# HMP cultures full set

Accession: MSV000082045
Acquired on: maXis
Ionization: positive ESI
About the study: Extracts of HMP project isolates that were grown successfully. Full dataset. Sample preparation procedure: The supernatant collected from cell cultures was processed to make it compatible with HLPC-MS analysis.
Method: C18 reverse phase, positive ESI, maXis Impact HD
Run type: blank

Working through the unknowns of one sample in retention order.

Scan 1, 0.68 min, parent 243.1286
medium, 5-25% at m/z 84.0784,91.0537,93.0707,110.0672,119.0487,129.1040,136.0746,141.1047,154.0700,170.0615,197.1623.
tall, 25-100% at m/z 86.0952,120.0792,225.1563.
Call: Low-mass fragments fit 86.0952 C5H12N+. No formula scored well. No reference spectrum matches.

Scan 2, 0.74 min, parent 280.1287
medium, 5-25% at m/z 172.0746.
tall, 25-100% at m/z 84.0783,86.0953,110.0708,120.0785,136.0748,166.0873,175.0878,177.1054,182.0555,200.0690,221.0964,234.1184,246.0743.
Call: Likely formula C13H17N3O4 ([M+H]+, ion C13H18N3O4+).

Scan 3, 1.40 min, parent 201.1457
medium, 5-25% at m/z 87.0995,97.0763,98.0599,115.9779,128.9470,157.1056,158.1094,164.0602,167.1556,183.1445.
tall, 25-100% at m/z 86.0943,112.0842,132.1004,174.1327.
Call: Losses from the precursor: HCN to 174.1327. No formula scored well. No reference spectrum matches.

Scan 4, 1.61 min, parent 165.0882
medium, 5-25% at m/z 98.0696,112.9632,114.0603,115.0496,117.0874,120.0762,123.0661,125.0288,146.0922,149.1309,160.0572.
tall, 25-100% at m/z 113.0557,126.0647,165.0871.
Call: No formula scored well. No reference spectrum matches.

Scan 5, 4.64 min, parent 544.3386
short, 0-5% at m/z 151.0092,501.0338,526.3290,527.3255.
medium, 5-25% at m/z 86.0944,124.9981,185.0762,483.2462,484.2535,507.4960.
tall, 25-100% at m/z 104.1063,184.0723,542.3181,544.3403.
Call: Low-mass fragments fit 104.1063 C5H14NO+, 86.0944 C5H12N+. Tentative formulas, best first: C30H46N3O6+ (70% of fragment height). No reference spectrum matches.
